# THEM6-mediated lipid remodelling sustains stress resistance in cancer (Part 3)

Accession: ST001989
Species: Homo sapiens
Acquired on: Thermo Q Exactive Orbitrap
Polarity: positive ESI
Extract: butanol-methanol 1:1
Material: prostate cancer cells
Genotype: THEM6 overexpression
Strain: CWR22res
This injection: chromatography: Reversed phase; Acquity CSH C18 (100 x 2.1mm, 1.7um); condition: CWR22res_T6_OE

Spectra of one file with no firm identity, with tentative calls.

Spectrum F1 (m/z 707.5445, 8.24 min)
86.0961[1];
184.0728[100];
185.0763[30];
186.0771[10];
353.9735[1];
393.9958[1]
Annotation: Tentatively the lipid PC 30:0 (C38H76NO8P, [M+H]+). What was isolated is the M+1 isotope of that ion.

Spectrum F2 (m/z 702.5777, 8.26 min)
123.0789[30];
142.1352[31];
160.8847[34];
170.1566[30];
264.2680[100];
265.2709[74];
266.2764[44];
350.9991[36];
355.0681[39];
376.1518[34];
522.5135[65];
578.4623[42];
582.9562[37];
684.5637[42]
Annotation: Likely the lipid CerP 40:1;O2 (C40H80NO6P, [M+H]+).

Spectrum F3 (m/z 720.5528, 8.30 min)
184.0727[100] C5H15NO4P+;
720.5511[7] C39H79NO8P+ (precursor)
Annotation: Composition C39H79NO8P+; not identified further. Likely class: Glycerophospholipids. This scan alone may not settle the call.

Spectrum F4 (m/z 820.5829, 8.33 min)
93.0846[3];
102.1253[3];
184.0728[100] C5H15NO4P+;
299.7591[4]
Annotation: Tentative composition C47H83NO8P+.

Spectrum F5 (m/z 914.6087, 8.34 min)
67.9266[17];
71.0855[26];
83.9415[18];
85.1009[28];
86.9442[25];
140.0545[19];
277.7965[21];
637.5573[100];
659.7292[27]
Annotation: Unknown.

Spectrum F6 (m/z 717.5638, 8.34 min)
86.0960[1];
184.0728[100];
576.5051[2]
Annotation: Tentatively the lipid PC O-32:2 (C40H78NO7P, [M+H]+). What was isolated is the M+1 isotope of that ion.

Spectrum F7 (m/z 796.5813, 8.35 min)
85.0010[4];
184.0727[100] C5H15NO4P+;
398.2830[6] C29H36N+
Annotation: Tentative composition C45H83NO8P+.

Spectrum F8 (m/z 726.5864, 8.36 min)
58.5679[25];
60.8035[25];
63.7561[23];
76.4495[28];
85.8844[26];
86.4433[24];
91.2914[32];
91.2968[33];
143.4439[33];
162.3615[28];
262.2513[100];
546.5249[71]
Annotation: Likely the lipid HexCer 36:2;O2 (C42H79NO8, [M+H]+). Much of the strong signal is not assigned to this ion.
